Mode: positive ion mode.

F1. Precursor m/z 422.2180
91.0541[9] "C7H7+"
251.1286[100] "C15H15N4+"
252.1320[15]
389.1967[62]
390.1999[16]
404.2072[4] "C23H26N5O2+ loss of H2O"
What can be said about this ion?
[M+H]+ of C23H27N5O3; a weak lead is N-[4-(1-benzyltriazol-4-yl)phenyl]-N'-hydroxyoctanediamide, O=C(CCCCCCC(=O)Nc1ccc(-c2cn(Cc3ccccc3)nn2)cc1)NO or something close to it. Estimated probability 0.50.
Possible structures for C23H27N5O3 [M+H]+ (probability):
  0.21 N-[4-(1-benzyltriazol-4-yl)phenyl]-N'-hydroxyoctanediamide, O=C(CCCCCCC(=O)Nc1ccc(-c2cn(Cc3ccccc3)nn2)cc1)NO
  0.06 N-[4-(3-benzyltriazol-4-yl)phenyl]-N'-hydroxyoctanediamide, O=C(CCCCCCC(=O)Nc1ccc(-c2cnnn2Cc2ccccc2)cc1)NO
  0.04 N-[3-(1-benzyltriazol-4-yl)phenyl]-N'-hydroxyoctanediamide, O=C(CCCCCCC(=O)Nc1cccc(-c2cn(Cc3ccccc3)nn2)c1)NO
  0.69 none of these

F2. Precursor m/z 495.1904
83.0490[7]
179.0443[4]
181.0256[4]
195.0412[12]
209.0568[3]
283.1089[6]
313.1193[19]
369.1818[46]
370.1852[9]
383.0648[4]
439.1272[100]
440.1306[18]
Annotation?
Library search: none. Formula: undetermined. Neutral losses: C4H8 to 439.1272. By mass alone: 83.0490 C5H7O+.

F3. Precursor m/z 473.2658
158.9638[19]
219.1741[42] "C15H23O+"
220.1775[6]
255.0986[100] "C14H16NaO3+"
256.1016[11]
267.0985[14] "C15H16NaO3+"
Best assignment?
Ion C29H38NaO4+, likely [M+Na]+ of C29H38O4; structure open. Estimated probability 0.72.

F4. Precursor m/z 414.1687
97.0639[5] "C6H9O+ from *C#CCC(C)(C)O"
151.0991[16] "C6H16ClN2+"
168.1018[27]
282.1348[6] "C15H16N5O+"
318.1115[100] "C15H17ClN5O+ from *c1cn(Cc2ncc(C)c(OC)c2C)c2nc(N)nc(Cl)c12"
319.1144[15]
320.1085[23]
320.1504[7] "C18H18N5O+ loss of C3H7ClO"
356.1270[38] "C18H19ClN5O+ from *CC#Cc1cn(Cc2ncc(C)c(OC)c2C)c2nc(N)nc(Cl)c12"
357.1300[7]
358.1243[9]
360.1816[8] "C21H22N5O+ loss of H3ClO"
378.1922[25] "C21H24N5O2+ loss of HCl"
379.1953[5]
396.1583[18] "C21H23ClN5O+ loss of H2O"
397.1614[4]
398.1558[4]
What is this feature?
[M+H]+ of C21H24ClN5O2, probably COc1c(C)cnc(Cn2cc(C#CCC(C)(C)O)c3c(Cl)nc(N)nc32)c1C. Estimated probability 0.71.
Possible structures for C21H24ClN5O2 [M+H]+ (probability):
  0.71 COc1c(C)cnc(Cn2cc(C#CCC(C)(C)O)c3c(Cl)nc(N)nc32)c1C
  0.29 none of these

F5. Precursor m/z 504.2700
86.0963[10] "C5H12N+"
91.0541[43] "C7H7+"
102.0548[4] "C4H8NO2+"
134.0962[5] "C9H12N+"
176.1430[4]
192.1015[18] "C11H14NO2+"
220.0992[9]
248.1277[4] "C14H18NO3+"
305.1853[13] "C17H25N2O3+"
333.1802[43] "C18H25N2O4+"
334.1835[8]
349.1751[4] "C18H25N2O5+"
377.1698[100] "C19H25N2O6+"
378.1731[21]
448.2066[5] "C22H30N3O7+ loss of C4H8"
Identity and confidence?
Tentative composition C26H38N3O7+. Estimated probability 0.76.

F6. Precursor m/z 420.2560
375.1978[100] "C22H31O3S+ loss of C2H7N"
376.2010[25]
377.1980[4]
Best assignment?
Tentative composition C24H38NO3S+. Estimated probability 0.54.

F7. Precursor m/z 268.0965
121.0271[100]
122.0341[10]
133.0520[31] "C8H7NO+•"
134.0528[4]
148.0755[57] "C9H10NO+"
149.0770[7]
253.0728[60] "C15H11NO3+•"
254.0766[17]
What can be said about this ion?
[M+H]+ of C16H13NO3, probably COc1cccc(-c2cc(=O)c3ccccc3o2)c1N. Estimated probability 0.72.
Possible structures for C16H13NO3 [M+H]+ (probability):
  0.72 COc1cccc(-c2cc(=O)c3ccccc3o2)c1N
  0.07 2-(2-amino-5-methoxyphenyl)chromen-4-one, COc1ccc(N)c(-c2cc(=O)c3ccccc3o2)c1
  0.21 none of these

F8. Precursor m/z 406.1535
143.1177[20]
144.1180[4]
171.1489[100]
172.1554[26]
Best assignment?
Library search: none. Formula: undetermined. By mass alone: 172.1554 C7H18N5+, 171.1489 C9H19N2O+, 143.1177 C7H15N2O+.

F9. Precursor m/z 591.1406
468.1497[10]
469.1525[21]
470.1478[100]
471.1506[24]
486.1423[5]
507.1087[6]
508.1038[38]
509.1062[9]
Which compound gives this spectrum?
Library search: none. Ranked ion formulas (unconfirmed): C28H28N2NaO9S+ (94% of fragment height).

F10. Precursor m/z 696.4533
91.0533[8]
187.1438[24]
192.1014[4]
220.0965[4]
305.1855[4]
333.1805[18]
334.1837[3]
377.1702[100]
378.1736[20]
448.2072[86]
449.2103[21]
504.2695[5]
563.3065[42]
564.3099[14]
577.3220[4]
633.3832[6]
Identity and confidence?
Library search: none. Formula: undetermined.

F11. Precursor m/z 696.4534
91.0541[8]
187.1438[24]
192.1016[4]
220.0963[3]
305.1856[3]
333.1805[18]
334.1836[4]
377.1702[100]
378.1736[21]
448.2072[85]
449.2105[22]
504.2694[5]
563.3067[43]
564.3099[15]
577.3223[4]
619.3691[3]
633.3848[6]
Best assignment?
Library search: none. Formula: undetermined. By mass alone: 91.0541 C7H7+.

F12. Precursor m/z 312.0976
167.0636[4]
181.0760[5] "C12H9N2+"
208.0868[100] "C13H10N3+"
209.0932[24]
212.0818[4] "C12H10N3O+"
223.0801[4]
236.0817[71] "C14H10N3O+ loss of C2H4O3"
237.0854[12]
238.0945[8]
241.0970[14] "C14H13N2O2+ loss of C2HNO2"
242.0923[36] "C13H12N3O2+ loss of C3H2O2"
243.0868[6]
250.0736[22] "C15H10N2O2+•"
251.0771[4]
252.0769[4]
253.0908[8]
254.0972[18]
255.1045[3]
267.1002[8]
268.1079[44] "C15H14N3O2+ loss of CO2"
269.1112[8]
280.0716[56] "C15H10N3O3+ loss of CH4O"
281.0815[11]
282.0999[4]
Best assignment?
Ion C16H14N3O4+, likely [M+H]+ of C16H13N3O4; structure open. Estimated probability 0.82.

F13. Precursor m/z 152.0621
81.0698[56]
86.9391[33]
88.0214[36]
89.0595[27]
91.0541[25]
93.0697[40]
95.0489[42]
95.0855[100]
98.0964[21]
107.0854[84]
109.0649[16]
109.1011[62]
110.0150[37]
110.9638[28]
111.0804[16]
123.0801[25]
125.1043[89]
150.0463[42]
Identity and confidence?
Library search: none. Formula: undetermined. Neutral losses: C3H6 to 110.0150. By mass alone: 89.0595 C4H9O2+. Possible markers: 89.0595 (polyethylene glycol unit).

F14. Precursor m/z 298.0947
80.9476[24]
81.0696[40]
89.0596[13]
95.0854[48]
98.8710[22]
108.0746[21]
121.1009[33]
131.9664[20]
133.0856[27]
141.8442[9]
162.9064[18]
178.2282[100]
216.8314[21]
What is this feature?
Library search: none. Formula: undetermined. By mass alone: 133.0856 C6H13O3+, 121.1009 C9H13+, 95.0854 C7H11+, 89.0596 C4H9O2+, 81.0696 C6H9+. Possible markers: 133.0856 (polyethylene glycol unit).

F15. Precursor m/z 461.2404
84.0807[10] "C5H10N+"
112.0755[83] "C6H10NO+"
113.0762[5]
157.0757[20] "C10H9N2+"
350.1715[100] "C18H20N7O+"
351.1743[20]
Which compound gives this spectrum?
Ion C24H29N8O2+, likely [M+H]+ of C24H28N8O2; structure open. Estimated probability 0.87.
